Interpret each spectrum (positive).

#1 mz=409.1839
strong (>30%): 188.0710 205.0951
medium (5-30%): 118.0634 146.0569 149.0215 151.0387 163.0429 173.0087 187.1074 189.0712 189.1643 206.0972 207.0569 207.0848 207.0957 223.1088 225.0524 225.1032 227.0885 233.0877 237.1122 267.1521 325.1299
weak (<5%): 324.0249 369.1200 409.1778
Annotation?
Tentative composition C22H25N4O4+. Estimated probability 0.61. Retention 1.2 min.
Fragment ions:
  146.0569 C4H8N3O3+
  151.0387 C8H7O3+
  187.1074 C8H15N2O3+
  188.0710 C11H10NO2+
  189.0712 C15H9+
  189.1643 C14H21+
  207.0569 C13H7N2O+
  223.1088 C11H15N2O3+
  225.0524 C14H9O3+
  225.1032 C14H13N2O+
  267.1521 C17H19N2O+

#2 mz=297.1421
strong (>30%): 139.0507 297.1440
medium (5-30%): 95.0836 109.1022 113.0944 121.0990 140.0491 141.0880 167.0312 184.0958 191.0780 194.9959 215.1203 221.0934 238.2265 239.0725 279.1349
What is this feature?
Tentative composition C14H21N2O5+. The call may need more than this one scan. Estimated probability 0.62. Retention 1.3 min.
Fragment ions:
  109.1022 C8H13+
  113.0944 C7H13O+
  121.0990 C4H13N2O2+
  139.0507 C6H7N2O2+
  140.0491 C10H6N+
  184.0958 C9H14NO3+
  215.1203 C13H15N2O+
  221.0934 C11H13N2O3+
  279.1349 C14H19N2O4+
  297.1440 C14H21N2O5+ (precursor)

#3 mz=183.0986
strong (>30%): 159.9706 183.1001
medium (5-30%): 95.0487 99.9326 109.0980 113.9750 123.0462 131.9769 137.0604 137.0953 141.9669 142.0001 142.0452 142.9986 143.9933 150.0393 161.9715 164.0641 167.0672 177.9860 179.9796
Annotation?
Likely inorganic or metal-containing ion. This scan alone may not settle the call. Estimated probability 0.77. Retention 1.3 min.

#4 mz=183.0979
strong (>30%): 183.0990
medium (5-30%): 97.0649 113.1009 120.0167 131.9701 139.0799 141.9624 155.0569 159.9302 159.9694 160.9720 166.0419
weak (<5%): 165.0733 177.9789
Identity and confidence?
Likely inorganic or metal-containing ion. This scan alone may not settle the call. Estimated probability 0.78. Retention 1.3 min.

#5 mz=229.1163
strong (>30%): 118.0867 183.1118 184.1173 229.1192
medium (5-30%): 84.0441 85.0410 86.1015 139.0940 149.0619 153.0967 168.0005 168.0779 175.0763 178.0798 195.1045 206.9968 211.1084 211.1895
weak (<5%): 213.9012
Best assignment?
[M+H]+ of C10H16N2O4; a weak lead is Pyroglutamylvaline, CC(C)C(NC(=O)C1CCC(=O)N1)C(=O)O or something close to it. Likely class: Carboxylic acids and derivatives. This scan alone may not settle the call. Estimated probability 0.68. Retention 1.3 min.
Fragment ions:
  84.0441 C4H6NO+
  85.0410 C3H5N2O+
  118.0867 C5H12NO2+
  183.1118 C9H15N2O2+
  211.1084 C10H15N2O3+
  229.1192 C10H17N2O4+ (precursor)
Chance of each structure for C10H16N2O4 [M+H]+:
  Pyroglutamylvaline, CC(C)C(NC(=O)C1CCC(=O)N1)C(=O)O 0.47
  none of these 0.53

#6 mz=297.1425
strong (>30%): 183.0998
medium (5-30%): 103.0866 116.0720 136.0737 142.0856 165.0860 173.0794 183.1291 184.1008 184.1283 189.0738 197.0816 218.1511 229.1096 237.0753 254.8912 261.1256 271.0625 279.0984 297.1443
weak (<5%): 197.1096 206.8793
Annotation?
Low-mass fragments fit 116.0720 C5H10NO2+, 103.0866 C4H11N2O+. No confident formula. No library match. Retention 1.4 min.

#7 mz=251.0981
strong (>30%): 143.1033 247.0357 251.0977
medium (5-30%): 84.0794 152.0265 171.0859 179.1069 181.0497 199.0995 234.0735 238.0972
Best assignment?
Tentative composition C10H16N2NaO4+. Another ion of the same compound would help confirm this. Retention 1.4 min.

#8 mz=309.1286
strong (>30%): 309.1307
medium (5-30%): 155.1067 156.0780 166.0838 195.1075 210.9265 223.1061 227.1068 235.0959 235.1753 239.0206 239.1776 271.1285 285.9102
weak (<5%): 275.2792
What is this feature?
Tentative composition C14H22NaO6+. Another ion of the same compound would help confirm this. Retention 1.5 min.

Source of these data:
Species: Homo sapiens
Acquired on: maXis
Study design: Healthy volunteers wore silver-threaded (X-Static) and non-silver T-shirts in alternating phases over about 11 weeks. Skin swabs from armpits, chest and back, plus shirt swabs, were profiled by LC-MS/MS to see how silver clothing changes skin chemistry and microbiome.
Sample metadata: method: reverse phase C18, positive ESI, Maxis Impact II; material: skin swab, upper back; time: Week 3; clinical group: healthy
Dataset: Lululemon clothes study
Keywords: clothes, beauty
Accession: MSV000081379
